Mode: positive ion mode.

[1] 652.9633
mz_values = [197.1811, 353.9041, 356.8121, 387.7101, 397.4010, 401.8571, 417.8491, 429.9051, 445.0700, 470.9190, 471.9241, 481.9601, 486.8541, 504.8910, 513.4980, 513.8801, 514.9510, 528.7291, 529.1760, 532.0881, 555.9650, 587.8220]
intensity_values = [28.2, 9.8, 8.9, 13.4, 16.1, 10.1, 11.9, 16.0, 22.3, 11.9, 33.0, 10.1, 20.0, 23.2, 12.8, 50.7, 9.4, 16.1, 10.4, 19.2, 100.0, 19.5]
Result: Reads as inorganic or metal-containing ion. Eluted at 41.6 min.

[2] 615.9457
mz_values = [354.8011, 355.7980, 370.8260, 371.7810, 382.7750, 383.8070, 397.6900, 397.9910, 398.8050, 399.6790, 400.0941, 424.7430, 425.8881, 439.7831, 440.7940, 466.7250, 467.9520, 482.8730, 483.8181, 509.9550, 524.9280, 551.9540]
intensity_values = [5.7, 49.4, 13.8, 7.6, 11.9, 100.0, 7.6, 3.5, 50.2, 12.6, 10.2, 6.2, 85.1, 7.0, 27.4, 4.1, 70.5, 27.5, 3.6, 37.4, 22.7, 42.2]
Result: Reads as inorganic or metal-containing ion. Eluted at 41.5 min.

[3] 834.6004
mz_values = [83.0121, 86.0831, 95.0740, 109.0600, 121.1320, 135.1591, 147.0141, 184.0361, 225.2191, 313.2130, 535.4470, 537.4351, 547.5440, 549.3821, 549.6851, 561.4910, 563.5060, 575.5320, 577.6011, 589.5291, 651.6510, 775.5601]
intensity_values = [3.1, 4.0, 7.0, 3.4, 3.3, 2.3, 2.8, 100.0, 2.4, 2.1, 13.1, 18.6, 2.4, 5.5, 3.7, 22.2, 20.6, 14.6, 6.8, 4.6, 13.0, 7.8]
assignment = ["", "", "", "", "", "", "", "C4H11NO5P+", "", "", "C30H64O5P+", "", "", "", "", "", "C39H65NO+•", "", "", "C35H74O4P+", "", "C46H80O7P+ loss of C2H5NO"]
Result: Tentatively the lipid PC 40:6 (C48H84NO8P, [M+H]+). Eluted at 41.6 min.

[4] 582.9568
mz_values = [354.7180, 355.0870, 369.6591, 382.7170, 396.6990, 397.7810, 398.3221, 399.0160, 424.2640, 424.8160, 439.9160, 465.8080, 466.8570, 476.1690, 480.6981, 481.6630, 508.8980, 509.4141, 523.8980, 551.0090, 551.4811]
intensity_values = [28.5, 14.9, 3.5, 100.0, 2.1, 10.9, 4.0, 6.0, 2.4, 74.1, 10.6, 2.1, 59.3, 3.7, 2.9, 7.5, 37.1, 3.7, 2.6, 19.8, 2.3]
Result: Reads as inorganic or metal-containing ion. Eluted at 41.6 min.

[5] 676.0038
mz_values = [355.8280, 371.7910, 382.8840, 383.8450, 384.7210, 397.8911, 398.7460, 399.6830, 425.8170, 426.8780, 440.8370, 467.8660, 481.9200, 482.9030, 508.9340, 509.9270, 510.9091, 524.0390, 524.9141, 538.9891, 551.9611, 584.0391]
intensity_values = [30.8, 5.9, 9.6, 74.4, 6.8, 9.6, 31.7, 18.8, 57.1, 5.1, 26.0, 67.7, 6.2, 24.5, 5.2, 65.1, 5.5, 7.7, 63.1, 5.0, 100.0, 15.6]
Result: Reads as inorganic or metal-containing ion. Eluted at 41.5 min.

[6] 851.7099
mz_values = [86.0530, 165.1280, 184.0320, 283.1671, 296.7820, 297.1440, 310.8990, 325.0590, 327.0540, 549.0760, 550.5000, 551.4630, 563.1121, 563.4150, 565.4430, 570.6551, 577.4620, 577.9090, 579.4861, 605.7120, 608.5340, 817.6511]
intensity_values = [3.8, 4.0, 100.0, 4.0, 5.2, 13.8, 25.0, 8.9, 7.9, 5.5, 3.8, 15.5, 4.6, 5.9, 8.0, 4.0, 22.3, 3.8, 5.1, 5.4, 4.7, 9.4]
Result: Ion formula probably C53H96NaO6+. This ion alone may not settle the call. Eluted at 41.6 min.

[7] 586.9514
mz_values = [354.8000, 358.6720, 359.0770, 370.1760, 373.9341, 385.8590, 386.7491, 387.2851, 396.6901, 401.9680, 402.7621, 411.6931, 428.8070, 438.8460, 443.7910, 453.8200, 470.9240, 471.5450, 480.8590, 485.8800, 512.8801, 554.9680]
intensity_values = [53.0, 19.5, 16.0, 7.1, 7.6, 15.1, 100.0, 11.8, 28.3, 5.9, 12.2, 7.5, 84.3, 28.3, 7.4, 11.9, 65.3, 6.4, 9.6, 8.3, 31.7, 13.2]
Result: Reads as inorganic or metal-containing ion. Eluted at 41.6 min.

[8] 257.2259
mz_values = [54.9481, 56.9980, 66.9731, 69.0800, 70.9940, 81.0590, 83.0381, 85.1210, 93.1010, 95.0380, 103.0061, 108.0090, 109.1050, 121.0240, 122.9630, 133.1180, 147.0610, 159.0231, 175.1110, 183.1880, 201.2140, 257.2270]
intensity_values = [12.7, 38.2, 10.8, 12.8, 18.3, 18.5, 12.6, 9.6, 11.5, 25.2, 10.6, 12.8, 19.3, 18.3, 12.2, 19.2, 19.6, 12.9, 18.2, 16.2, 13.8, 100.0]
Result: Unassigned. Eluted at 41.6 min.

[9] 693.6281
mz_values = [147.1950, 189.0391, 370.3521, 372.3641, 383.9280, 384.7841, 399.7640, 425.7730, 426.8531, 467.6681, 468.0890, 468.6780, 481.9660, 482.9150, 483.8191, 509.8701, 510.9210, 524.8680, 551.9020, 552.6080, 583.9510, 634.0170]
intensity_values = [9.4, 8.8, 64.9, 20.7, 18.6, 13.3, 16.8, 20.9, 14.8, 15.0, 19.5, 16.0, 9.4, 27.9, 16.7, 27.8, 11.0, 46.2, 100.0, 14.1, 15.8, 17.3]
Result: Reads as inorganic or metal-containing ion. Eluted at 41.6 min.

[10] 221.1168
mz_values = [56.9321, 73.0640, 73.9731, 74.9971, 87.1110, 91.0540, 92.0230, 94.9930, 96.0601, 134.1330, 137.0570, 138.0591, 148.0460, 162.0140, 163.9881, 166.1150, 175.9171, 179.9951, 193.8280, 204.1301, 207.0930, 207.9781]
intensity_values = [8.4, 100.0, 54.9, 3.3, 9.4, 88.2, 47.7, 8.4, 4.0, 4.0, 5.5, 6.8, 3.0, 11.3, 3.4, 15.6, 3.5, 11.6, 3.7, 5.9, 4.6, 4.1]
assignment = ["", "C4H9O+ loss of C9H8O2", "", "", "", "C7H7+ loss of C6H10O3", "", "", "", "", "", "", "", "", "", "", "", "", "", "", "", ""]
Result: Ion formula probably C13H17O3+. Eluted at 41.6 min.

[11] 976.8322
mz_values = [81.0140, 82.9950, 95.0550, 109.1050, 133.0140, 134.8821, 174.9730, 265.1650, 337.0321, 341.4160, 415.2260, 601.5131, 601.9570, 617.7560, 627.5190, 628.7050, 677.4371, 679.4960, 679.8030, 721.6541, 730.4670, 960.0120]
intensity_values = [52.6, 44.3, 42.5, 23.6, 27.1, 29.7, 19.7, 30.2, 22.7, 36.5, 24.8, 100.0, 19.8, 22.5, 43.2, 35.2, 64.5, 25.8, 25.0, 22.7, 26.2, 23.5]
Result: Ion formula probably C63H110NO6+. Some main peaks are unassigned, so the spectrum may be mixed. Eluted at 41.6 min.

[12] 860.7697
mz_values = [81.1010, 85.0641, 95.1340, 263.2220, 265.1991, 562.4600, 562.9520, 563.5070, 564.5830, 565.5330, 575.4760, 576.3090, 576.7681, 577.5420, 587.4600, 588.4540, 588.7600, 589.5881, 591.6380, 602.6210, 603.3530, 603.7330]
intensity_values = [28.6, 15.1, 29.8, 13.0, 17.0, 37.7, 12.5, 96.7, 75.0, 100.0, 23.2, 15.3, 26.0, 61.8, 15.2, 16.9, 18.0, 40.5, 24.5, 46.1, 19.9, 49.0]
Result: Ion formula probably C54H102NO6+. Eluted at 41.6 min.

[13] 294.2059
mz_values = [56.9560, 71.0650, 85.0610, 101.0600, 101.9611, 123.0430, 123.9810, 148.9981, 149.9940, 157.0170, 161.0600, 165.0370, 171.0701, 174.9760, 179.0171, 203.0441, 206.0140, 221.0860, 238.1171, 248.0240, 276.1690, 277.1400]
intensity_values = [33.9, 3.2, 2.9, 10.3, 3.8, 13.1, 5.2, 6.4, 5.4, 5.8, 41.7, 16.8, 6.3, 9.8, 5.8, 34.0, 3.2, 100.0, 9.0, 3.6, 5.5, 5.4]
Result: Ion formula probably C17H28NO3+. A better scan would help confirm this. Some main peaks are unassigned, so the spectrum may be mixed. Eluted at 41.6 min.

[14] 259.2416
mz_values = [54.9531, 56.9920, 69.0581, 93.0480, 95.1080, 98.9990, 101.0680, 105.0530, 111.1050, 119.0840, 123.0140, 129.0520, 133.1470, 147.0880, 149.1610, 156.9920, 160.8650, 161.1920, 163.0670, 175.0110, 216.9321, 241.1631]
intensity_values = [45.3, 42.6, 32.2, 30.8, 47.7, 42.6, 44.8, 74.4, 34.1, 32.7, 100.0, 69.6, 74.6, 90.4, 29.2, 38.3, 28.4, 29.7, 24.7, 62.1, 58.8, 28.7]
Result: Ion formula probably C19H31+. A better scan would help confirm this. Some main peaks are unassigned, so the spectrum may be mixed. Eluted at 41.6 min.

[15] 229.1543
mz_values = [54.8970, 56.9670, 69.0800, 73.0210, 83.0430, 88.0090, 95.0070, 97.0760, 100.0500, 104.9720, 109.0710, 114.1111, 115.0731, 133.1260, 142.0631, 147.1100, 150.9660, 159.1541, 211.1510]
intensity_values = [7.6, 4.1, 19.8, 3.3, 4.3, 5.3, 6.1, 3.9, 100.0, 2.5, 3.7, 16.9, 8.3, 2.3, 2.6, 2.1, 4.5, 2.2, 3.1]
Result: Ion formula probably C11H21N2O3+. A better scan would help confirm this. Some main peaks are unassigned, so the spectrum may be mixed. Eluted at 41.6 min.

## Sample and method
Organism or sample type: Homo sapiens
Acquired on: Orbitrap Eclipse
Preparation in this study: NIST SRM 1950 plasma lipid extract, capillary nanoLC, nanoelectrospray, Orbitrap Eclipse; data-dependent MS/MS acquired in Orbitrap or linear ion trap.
Sample metadata: method: MS/MS in quadrupole linear ion trap; material: plasma (NIST SRM 1950 reference material)
Project: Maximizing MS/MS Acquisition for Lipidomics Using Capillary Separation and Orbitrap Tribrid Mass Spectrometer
Tags: lipidomics, nanoLC, tribrid instrument
